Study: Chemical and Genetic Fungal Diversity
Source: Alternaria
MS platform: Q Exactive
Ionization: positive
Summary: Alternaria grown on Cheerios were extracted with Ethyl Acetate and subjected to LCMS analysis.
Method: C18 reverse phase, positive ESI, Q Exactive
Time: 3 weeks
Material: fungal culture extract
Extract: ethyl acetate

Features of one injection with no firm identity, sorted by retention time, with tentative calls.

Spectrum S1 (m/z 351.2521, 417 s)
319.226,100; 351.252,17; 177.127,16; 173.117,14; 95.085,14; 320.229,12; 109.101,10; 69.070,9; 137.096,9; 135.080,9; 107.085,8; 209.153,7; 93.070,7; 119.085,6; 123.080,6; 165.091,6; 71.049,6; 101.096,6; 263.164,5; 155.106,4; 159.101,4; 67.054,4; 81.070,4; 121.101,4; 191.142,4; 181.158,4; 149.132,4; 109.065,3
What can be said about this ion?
Likely formula C21H34O4 ([M+H]+, ion C21H35O4+). Estimated probability 0.81.
Assigned peaks: 67.054: C5H7+; 69.070: C5H9+; 71.049: C4H7O+; 81.070: C6H9+; 93.070: C7H9+; 95.085: C7H11+; 101.096: C6H13O+; 107.085: C8H11+; 109.101: C8H13+; 119.085: C9H11+; 123.080: C8H11O+; 135.080: C9H11O+; 137.096: C9H13O+; 155.106: C9H15O2+; 159.101: C8H15O3+; 165.091: C10H13O2+; 173.117: C9H17O3+; 177.127: C12H17O+; 209.153: C13H21O2+; 263.164: C16H23O3+ loss of C5H12O; 319.226: C20H31O3+ loss of CH4O; 351.252: C21H35O4+ (precursor)

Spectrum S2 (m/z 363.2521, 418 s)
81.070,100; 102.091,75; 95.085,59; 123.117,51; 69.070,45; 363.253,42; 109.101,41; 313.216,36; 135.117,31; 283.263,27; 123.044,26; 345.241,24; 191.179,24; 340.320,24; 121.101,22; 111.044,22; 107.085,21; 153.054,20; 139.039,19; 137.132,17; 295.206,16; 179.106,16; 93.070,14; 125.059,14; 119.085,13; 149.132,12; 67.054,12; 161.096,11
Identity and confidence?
Likely formula C22H34O4 ([M+H]+, ion C22H35O4+). Likely class: Prenol lipids. Estimated probability 0.87.
Assigned peaks: 67.054: C5H7+; 69.070: C5H9+; 81.070: C6H9+; 93.070: C7H9+; 95.085: C7H11+; 107.085: C8H11+; 109.101: C8H13+; 111.044: C6H7O2+; 119.085: C9H11+; 121.101: C9H13+; 123.044: C7H7O2+; 123.117: C9H15+; 125.059: C7H9O2+; 135.117: C10H15+; 137.132: C10H17+; 139.039: C7H7O3+; 149.132: C11H17+; 153.054: C8H9O3+; 161.096: C11H13O+; 179.106: C11H15O2+; 191.179: C14H23+; 295.206: C21H27O+ loss of CH8O3; 313.216: C21H29O2+ loss of CH6O2; 345.241: C22H33O3+ loss of H2O; 363.253: C22H35O4+ (precursor)

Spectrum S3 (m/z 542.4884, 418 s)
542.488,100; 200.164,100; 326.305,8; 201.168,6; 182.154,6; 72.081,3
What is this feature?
Best ion formula, uncertain: C31H64N3O4+. Estimated probability 0.58.
Assigned peaks: 182.154: C11H20NO+; 200.164: C11H22NO2+; 326.305: C20H40NO2+; 542.488: C31H64N3O4+ (precursor)

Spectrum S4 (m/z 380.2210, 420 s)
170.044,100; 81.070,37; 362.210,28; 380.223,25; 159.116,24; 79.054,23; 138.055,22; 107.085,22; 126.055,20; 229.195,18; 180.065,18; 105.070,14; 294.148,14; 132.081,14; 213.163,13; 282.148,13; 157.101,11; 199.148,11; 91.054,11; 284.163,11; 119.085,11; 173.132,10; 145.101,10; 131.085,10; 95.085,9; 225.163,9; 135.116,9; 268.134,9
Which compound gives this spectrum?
Neutral losses: H2O to 362.210. Fragments with one fitting formula: 173.132 C13H17+, 170.044 C7H8NO4+, 159.116 C12H15+, 157.101 C12H13+, 145.101 C11H13+, 138.055 C7H8NO2+, 135.116 C10H15+, 132.081 C9H10N+, 131.085 C10H11+, 126.055 C6H8NO2+, 119.085 C9H11+, 107.085 C8H11+, 105.070 C8H9+, 95.085 C7H11+, 91.054 C7H7+, 81.070 C6H9+, 79.054 C6H7+.

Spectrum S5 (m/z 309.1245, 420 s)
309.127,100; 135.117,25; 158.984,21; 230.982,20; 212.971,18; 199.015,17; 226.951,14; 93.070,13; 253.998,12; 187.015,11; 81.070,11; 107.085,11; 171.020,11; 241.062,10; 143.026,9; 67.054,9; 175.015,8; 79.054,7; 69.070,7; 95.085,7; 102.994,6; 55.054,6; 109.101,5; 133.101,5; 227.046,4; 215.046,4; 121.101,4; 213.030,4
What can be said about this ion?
Neutral losses: C5H8 to 241.062. Fragments with one fitting formula: 135.117 C10H15+, 133.101 C10H13+, 121.101 C9H13+, 109.101 C8H13+, 107.085 C8H11+, 95.085 C7H11+, 93.070 C7H9+, 81.070 C6H9+, 79.054 C6H7+, 69.070 C5H9+, 67.054 C5H7+, 55.054 C4H7+.

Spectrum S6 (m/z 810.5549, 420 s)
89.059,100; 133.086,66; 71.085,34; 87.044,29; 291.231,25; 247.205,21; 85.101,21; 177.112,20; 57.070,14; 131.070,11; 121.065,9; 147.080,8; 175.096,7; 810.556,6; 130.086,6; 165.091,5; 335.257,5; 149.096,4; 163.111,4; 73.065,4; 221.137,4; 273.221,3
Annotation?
[M+NH4]+ of C41H76O14; a weak lead is CCCCCCCCCc1ccc(OCCOCCOCCOCCOCCOCCOCCOCCOCCOCCOCCOCCOCCO)cc1 or something close to it. Estimated probability 0.52.
Structure candidates for C41H76O14 [M+NH4]+, most likely first: CCCCCCCCCc1ccc(OCCOCCOCCOCCOCCOCCOCCOCCOCCOCCOCCOCCOCCO)cc1 0.23; CCCCCCC(C)(C)c1ccc(OCCOCCOCCOCCOCCOCCOCCOCCOCCOCCOCCOCCOCCO)cc1 0.05; CCC(C)CCC(CC)c1ccc(OCCOCCOCCOCCOCCOCCOCCOCCOCCOCCOCCOCCOCCO)cc1 0.05; CCCCCC(C)(CC)c1ccc(OCCOCCOCCOCCOCCOCCOCCOCCOCCOCCOCCOCCOCCO)cc1 0.03; something else 0.64
Assigned peaks: 57.070: C4H9+; 71.085: C5H11+; 85.101: C6H13+; 87.044: C4H7O2+; 89.059: C4H9O2+; 121.065: C8H9O+; 131.070: C6H11O3+; 133.086: C6H13O3+; 147.080: C10H11O+; 149.096: C10H13O+; 163.111: C11H15O+; 165.091: C10H13O2+; 175.096: C8H15O4+; 177.112: C8H17O4+; 247.205: C17H27O+; 291.231: C19H31O2+; 335.257: C21H35O3+; 810.556: C41H80NO14+ (precursor)

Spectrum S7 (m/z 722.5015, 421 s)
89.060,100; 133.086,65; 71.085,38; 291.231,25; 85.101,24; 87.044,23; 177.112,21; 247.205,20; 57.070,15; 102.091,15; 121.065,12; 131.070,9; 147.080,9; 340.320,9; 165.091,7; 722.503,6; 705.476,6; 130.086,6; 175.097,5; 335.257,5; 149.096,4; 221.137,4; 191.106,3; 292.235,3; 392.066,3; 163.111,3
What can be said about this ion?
[M+NH4]+ of C37H68O12; a weak lead is CCCCCCCCCc1ccc(OCCOCCOCCOCCOCCOCCOCCOCCOCCOCCOCCO)cc1 or something close to it. Likely class: Phenol ethers. Estimated probability 0.52.
Structure candidates for C37H68O12 [M+NH4]+, most likely first: CCCCCCCCCc1ccc(OCCOCCOCCOCCOCCOCCOCCOCCOCCOCCOCCO)cc1 0.37; CCCCCCC(C)(C)c1ccc(OCCOCCOCCOCCOCCOCCOCCOCCOCCOCCOCCO)cc1 0.11; CCC(C)CCC(CC)c1ccc(OCCOCCOCCOCCOCCOCCOCCOCCOCCOCCOCCO)cc1 0.06; something else 0.46
Assigned peaks: 57.070: C4H9+; 71.085: C5H11+; 85.101: C6H13+; 87.044: C4H7O2+; 89.060: C4H9O2+; 121.065: C8H9O+; 131.070: C6H11O3+; 133.086: C6H13O3+; 147.080: C10H11O+; 149.096: C10H13O+; 165.091: C10H13O2+; 175.097: C8H15O4+; 177.112: C8H17O4+; 247.205: C17H27O+; 291.231: C19H31O2+; 335.257: C21H35O3+; 340.320: C21H42NO2+; 705.476: C37H69O12+ loss of NH3; 722.503: C37H72NO12+ (precursor)

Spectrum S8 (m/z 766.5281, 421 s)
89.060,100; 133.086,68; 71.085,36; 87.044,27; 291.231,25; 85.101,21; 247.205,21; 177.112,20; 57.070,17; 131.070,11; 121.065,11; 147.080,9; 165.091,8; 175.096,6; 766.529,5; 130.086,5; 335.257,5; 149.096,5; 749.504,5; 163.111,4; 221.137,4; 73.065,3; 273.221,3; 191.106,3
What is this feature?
[M+NH4]+ of C39H72O13; a weak lead is CCCCCCCCCc1ccc(OCCOCCOCCOCCOCCOCCOCCOCCOCCOCCOCCOCCO)cc1 or something close to it. Estimated probability 0.52.
Structure candidates for C39H72O13 [M+NH4]+, most likely first: CCCCCCCCCc1ccc(OCCOCCOCCOCCOCCOCCOCCOCCOCCOCCOCCOCCO)cc1 0.33; CCCCCCC(C)(C)c1ccc(OCCOCCOCCOCCOCCOCCOCCOCCOCCOCCOCCOCCO)cc1 0.04; something else 0.63
Assigned peaks: 57.070: C4H9+; 71.085: C5H11+; 85.101: C6H13+; 87.044: C4H7O2+; 89.060: C4H9O2+; 121.065: C8H9O+; 131.070: C6H11O3+; 133.086: C6H13O3+; 147.080: C10H11O+; 149.096: C10H13O+; 165.091: C10H13O2+; 175.096: C8H15O4+; 177.112: C8H17O4+; 247.205: C17H27O+; 291.231: C19H31O2+; 335.257: C21H35O3+; 749.504: C39H73O13+ loss of NH3; 766.529: C39H76NO13+ (precursor)

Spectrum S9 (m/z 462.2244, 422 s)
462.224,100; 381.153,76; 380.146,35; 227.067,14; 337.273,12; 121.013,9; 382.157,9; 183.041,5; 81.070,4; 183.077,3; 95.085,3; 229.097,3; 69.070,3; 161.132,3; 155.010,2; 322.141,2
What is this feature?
Tentative formulas, best first: C21H37NO8P+ (81% of fragment height).

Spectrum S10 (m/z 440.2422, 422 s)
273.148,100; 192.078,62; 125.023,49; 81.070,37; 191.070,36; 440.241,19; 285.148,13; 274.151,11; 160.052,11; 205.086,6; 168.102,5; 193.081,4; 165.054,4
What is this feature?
Tentative formulas, best first: C26H34NO5+ (90% of fragment height). Under C26H34NO5+: main product ions: 285.148 C18H21O3+, 273.148 C17H21O3+, 205.086 C12H13O3+, 191.070 C11H11O3+, 168.102 C9H14NO2+, 165.054 C9H9O3+, 125.023 C6H5O3+, 81.070 C6H9+.

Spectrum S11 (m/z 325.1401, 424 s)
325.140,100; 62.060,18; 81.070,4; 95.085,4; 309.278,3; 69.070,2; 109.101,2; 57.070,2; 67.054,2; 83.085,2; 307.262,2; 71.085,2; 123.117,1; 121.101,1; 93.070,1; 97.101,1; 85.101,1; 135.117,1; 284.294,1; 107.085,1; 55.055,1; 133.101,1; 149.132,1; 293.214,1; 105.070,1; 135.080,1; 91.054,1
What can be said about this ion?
Ion formula C18H22NaO4+; adduct and structure open. This ion alone may not settle the call.

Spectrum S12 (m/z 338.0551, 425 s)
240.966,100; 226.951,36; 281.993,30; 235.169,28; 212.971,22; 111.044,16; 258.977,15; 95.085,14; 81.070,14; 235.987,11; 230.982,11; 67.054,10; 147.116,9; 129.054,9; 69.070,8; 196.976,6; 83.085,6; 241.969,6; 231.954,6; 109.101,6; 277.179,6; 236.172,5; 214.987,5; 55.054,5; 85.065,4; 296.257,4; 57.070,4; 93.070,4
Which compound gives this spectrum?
Likely inorganic or metal-containing ion. A better scan would help confirm this. Estimated probability 0.78.

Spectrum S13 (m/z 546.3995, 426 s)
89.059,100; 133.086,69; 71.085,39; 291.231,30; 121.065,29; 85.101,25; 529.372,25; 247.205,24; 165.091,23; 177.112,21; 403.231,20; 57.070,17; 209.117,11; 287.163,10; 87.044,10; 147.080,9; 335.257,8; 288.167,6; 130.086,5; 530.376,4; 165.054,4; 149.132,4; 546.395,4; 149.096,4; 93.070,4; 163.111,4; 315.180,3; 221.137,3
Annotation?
[M+NH4]+ of C29H52O8; a weak lead is CCCCCCCCCc1ccc(OCCOCCOCCOCCOCCOCCOCCO)cc1 or something close to it. Likely class: Benzene and substituted derivatives. Estimated probability 0.52.
Structure candidates for C29H52O8 [M+NH4]+, most likely first: CCCCCCCCCc1ccc(OCCOCCOCCOCCOCCOCCOCCO)cc1 0.22; CCCCCCC(C)(C)c1ccc(OCCOCCOCCOCCOCCOCCOCCO)cc1 0.18; something else 0.60
Assigned peaks: 57.070: C4H9+; 71.085: C5H11+; 85.101: C6H13+; 87.044: C4H7O2+; 121.065: C8H9O+; 147.080: C10H11O+; 165.054: C9H9O3+; 165.091: C10H13O2+; 209.117: C12H17O3+; 247.205: C17H27O+; 287.163: C18H23O3+; 291.231: C19H31O2+; 403.231: C20H35O8+; 529.372: C29H53O8+ loss of NH3; 546.395: C29H56NO8+ (precursor)

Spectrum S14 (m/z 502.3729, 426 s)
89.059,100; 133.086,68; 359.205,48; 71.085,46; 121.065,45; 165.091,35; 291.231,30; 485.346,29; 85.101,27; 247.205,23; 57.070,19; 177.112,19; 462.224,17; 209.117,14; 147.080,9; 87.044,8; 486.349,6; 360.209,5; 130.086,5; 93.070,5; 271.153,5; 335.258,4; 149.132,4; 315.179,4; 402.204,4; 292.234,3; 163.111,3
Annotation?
[M+NH4]+ of C27H48O7; a weak lead is CCCCCCCCCc1ccc(OCCOCCOCCOCCOCCOCCO)cc1 or something close to it. Likely class: Benzene and substituted derivatives. Estimated probability 0.51.
Structure candidates for C27H48O7 [M+NH4]+, most likely first: CCCCCCC(C)(C)c1ccc(OCCOCCOCCOCCOCCOCCO)cc1 0.21; CCCCCCCCCc1ccc(OCCOCCOCCOCCOCCOCCO)cc1 0.14; something else 0.65
Assigned peaks: 57.070: C4H9+; 71.085: C5H11+; 85.101: C6H13+; 87.044: C4H7O2+; 93.070: C7H9+; 121.065: C8H9O+; 147.080: C10H11O+; 149.132: C11H17+; 165.091: C10H13O2+; 209.117: C12H17O3+; 247.205: C17H27O+; 271.153: C14H23O5+; 315.179: C16H27O6+; 359.205: C18H31O7+; 485.346: C27H49O7+ loss of NH3

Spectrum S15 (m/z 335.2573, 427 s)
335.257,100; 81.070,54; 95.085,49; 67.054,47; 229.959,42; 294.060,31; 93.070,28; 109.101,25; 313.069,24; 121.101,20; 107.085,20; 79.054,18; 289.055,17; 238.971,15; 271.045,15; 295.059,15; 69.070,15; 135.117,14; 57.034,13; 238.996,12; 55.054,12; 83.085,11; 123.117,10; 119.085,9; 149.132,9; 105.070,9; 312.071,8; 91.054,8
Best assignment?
Tentatively the lipid MG 18:3 (C21H36O4, [M+H-H2O]+). Estimated probability 0.59.
Assigned peaks: 55.054: C4H7+; 57.034: C3H5O+; 67.054: C5H7+; 69.070: C5H9+; 79.054: C6H7+; 81.070: C6H9+; 83.085: C6H11+; 91.054: C7H7+; 93.070: C7H9+; 95.085: C7H11+; 105.070: C8H9+; 107.085: C8H11+; 109.101: C8H13+; 119.085: C9H11+; 121.101: C9H13+; 123.117: C9H15+; 135.117: C10H15+; 149.132: C11H17+; 335.257: C21H35O3+ (precursor)

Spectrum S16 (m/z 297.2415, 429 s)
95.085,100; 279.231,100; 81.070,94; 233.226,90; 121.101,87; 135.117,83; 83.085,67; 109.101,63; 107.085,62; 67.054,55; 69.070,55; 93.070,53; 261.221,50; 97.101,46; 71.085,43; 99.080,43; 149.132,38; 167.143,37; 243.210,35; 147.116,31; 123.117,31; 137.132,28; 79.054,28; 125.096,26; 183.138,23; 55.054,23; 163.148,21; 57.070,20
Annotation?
Tentatively the lipid FA 18:2;O (C18H32O3, [M+H]+). Estimated probability 0.53.
Assigned peaks: 55.054: C4H7+; 57.070: C4H9+; 67.054: C5H7+; 69.070: C5H9+; 71.085: C5H11+; 79.054: C6H7+; 81.070: C6H9+; 83.085: C6H11+; 93.070: C7H9+; 95.085: C7H11+; 97.101: C7H13+; 99.080: C6H11O+; 107.085: C8H11+; 109.101: C8H13+; 121.101: C9H13+; 123.117: C9H15+; 125.096: C8H13O+; 135.117: C10H15+; 137.132: C10H17+; 147.116: C11H15+; 149.132: C11H17+; 163.148: C12H19+; 167.143: C11H19O+; 183.138: C11H19O2+; 233.226: C17H29+ loss of CH2O2 + H2O; 243.210: C18H27+ loss of 3 H2O; 261.221: C18H29O+ loss of 2 H2O; 279.231: C18H31O2+ loss of H2O

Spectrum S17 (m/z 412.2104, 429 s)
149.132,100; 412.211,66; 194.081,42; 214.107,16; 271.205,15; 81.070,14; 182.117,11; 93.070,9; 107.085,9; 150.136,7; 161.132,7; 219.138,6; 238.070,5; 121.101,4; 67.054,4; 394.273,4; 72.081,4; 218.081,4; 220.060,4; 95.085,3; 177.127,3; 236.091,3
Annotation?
Best ion formula, uncertain: C24H30NO5+. This ion alone may not settle the call. Estimated probability 0.74.
Assigned peaks: 67.054: C5H7+; 81.070: C6H9+; 93.070: C7H9+; 107.085: C8H11+; 121.101: C9H13+; 149.132: C11H17+; 161.132: C12H17+; 182.117: C10H16NO2+; 194.081: C10H12NO3+; 214.107: C10H16NO4+; 219.138: C14H19O2+; 238.070: C11H12NO5+; 271.205: C19H27O+; 412.211: C24H30NO5+ (precursor)

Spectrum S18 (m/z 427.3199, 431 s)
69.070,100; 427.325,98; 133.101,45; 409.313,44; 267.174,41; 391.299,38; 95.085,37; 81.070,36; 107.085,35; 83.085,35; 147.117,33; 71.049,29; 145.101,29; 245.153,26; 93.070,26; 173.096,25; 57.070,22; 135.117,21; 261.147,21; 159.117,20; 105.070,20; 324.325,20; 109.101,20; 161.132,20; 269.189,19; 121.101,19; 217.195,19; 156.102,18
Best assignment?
Neutral losses: 2 H2O to 391.299. Fragments with one fitting formula: 161.132 C12H17+, 159.117 C12H15+, 156.102 C8H14NO2+, 147.117 C11H15+, 145.101 C11H13+, 135.117 C10H15+, 133.101 C10H13+, 121.101 C9H13+, 109.101 C8H13+, 107.085 C8H11+, 105.070 C8H9+, 95.085 C7H11+, 93.070 C7H9+, 83.085 C6H11+, 81.070 C6H9+, 71.049 C4H7O+, 69.070 C5H9+, 57.070 C4H9+.

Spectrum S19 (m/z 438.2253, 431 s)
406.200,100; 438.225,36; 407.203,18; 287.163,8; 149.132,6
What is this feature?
Best ion formula, uncertain: C24H33NNaO5+. A better scan would help confirm this.
